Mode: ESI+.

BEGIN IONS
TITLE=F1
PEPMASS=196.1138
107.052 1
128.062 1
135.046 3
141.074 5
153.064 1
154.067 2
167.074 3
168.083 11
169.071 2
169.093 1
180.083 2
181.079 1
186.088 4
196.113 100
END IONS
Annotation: Losses from the precursor: C2H4 to 168.083, C3H6 to 154.067. Observed at 129 s.

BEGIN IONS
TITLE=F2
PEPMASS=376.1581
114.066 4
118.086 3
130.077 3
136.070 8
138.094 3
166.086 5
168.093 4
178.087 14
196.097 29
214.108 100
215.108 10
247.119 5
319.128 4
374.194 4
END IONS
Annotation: Likely formula C16H25NO9 ([M+H]+, ion C16H26NO9+). Confidence 0.88. Observed at 46 s.
Assigned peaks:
166.086: C9H12NO2+
178.087: C10H12NO2+
196.097: C10H14NO3+
214.108: C10H16NO4+
215.108: C14H15O2+
247.119: C11H19O6+

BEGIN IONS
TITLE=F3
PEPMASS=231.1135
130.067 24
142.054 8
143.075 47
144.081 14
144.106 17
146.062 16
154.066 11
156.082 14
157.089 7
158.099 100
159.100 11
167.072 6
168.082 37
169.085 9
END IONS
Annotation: Composition C13H15N2O2+; not identified further. Likely class: Harmala alkaloids. Confidence 0.95. Observed at 109 s.
Assigned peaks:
130.067: C9H8N+
146.062: C9H8NO+
154.066: C11H8N+
156.082: C11H10N+
168.082: C12H10N+

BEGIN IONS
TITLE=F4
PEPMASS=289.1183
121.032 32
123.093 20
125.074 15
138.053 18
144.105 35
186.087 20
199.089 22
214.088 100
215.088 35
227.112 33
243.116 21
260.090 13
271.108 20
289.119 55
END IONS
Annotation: Likely formula C15H16N2O4 ([M+H]+, ion C15H17N2O4+). Observed at 72 s.

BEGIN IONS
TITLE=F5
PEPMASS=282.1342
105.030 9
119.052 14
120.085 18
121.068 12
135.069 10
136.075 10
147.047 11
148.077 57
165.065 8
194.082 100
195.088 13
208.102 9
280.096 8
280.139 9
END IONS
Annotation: Likely formula C14H19NO5 ([M+H]+, ion C14H20NO5+). Confidence 0.80. Observed at 75 s.
Assigned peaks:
136.075: C8H10NO+
148.077: C9H10NO+
194.082: C10H12NO3+
Ranked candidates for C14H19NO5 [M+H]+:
CC(C)OCC(=O)NC(Cc1ccc(O)cc1)C(=O)O: 0.14
CC(C)(C)OC(=O)NC(Cc1ccc(O)cc1)C(=O)O: 0.04
not listed: 0.82

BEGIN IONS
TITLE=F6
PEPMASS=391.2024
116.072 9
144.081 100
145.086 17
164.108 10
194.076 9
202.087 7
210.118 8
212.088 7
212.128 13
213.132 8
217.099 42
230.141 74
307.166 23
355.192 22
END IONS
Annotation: Small ions: 144.081 C10H10N+, 116.072 C5H10NO2+. Observed at 95 s.

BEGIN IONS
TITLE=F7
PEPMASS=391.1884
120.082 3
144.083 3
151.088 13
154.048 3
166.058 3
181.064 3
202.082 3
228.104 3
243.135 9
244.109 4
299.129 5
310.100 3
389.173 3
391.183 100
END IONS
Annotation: Small ions: 120.082 C8H10N+. Often a marker: 120.082 (phenylalanine immonium); isomers are possible. Tentative formulas, best first: C17H31N2O6S+ (86% of fragment height). Observed at 136 s.

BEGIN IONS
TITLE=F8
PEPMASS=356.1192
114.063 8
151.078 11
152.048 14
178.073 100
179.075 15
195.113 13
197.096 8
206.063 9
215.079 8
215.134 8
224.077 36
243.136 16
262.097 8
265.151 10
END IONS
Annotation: Likely formula C13H17N5O7 ([M+H]+, ion C13H18N5O7+). Confidence 0.72. Observed at 56 s.
Assigned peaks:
195.113: C10H15N2O2+
215.079: C7H11N4O4+
262.097: C11H12N5O3+
Ranked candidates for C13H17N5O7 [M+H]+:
CC(Nc1nc(O)c2ncn(C3OC(CO)C(O)C3O)c2n1)C(=O)O: 0.40
Asperopterin A, Cn1c(=O)c(COC2OC(CO)C(O)C2O)nc2c(O)nc(=N)[nH]c21: 0.05
not listed: 0.55

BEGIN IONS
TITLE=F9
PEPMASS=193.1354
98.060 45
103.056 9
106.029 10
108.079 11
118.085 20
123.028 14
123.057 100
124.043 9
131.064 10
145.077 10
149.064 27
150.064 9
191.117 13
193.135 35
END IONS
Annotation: Small ions: 103.056 C8H7+. Observed at 45 s.

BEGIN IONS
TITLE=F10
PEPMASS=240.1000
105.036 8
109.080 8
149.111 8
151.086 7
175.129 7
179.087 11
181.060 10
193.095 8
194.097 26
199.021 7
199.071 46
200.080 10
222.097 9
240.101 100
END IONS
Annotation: Losses from the precursor: CH2O2 to 194.097. Observed at 83 s.

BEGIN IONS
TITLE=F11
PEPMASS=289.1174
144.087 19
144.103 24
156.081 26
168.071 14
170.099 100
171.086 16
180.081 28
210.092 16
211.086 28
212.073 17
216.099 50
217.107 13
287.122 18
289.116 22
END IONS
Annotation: Likely formula C15H16N2O4 ([M+H]+, ion C15H17N2O4+). Confidence 0.80. Observed at 131 s.
Assigned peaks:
156.081: C11H10N+
170.099: C12H12N+
180.081: C13H10N+
210.092: C14H12NO+
211.086: C13H11N2O+
212.073: C13H10NO2+

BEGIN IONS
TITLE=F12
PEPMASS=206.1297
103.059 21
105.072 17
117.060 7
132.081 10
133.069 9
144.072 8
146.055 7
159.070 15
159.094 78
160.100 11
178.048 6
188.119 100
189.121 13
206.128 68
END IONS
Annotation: Tentative formulas, best first: C11H16N3O+ (54% of fragment height). Top candidate: [M+H]+ of C11H15N3O. Assuming C11H16N3O+: peaks explained: 188.119 C11H14N3+, 159.094 C10H11N2+, 132.081 C9H10N+, 105.072 C8H9+. Observed at 75 s.

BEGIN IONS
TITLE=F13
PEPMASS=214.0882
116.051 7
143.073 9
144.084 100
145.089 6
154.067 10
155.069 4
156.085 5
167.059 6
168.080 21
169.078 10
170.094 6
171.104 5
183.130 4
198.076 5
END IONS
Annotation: Losses from the precursor: C2H4O2 to 154.067. Small ions: 116.051 C8H6N+. Tentative formulas, best first: C10H16NO2S+ (40% of fragment height). Observed at 102 s.

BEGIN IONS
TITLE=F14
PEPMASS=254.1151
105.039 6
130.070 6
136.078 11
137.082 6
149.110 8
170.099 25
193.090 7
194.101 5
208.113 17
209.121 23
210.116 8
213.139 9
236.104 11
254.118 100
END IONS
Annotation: Losses from the precursor: CH2O2 to 208.113. Tentative formulas, best first: C16H16NO2+ (43% of fragment height). Top candidate: [M+H]+ of C16H15NO2. Assuming C16H16NO2+: assigned ions: 208.113 C15H14N+, 170.099 C12H12N+, 136.078 C8H10NO+. Observed at 98 s.

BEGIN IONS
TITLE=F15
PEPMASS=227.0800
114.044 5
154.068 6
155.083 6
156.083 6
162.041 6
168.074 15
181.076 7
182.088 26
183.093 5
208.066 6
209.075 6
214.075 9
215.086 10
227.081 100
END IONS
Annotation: Losses from the precursor: CH2O2 to 181.076. Small ions: 156.083 C11H10N+. Observed at 125 s.

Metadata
Source given for the study: animalia
MS platform: maXis
Preparation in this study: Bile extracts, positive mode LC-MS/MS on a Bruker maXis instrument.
Material: bile
Method: positive mode LC-MS/MS, maXis
Project: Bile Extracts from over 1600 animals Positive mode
Tags: Bile Acids, Animals, Bile Salts
MassIVE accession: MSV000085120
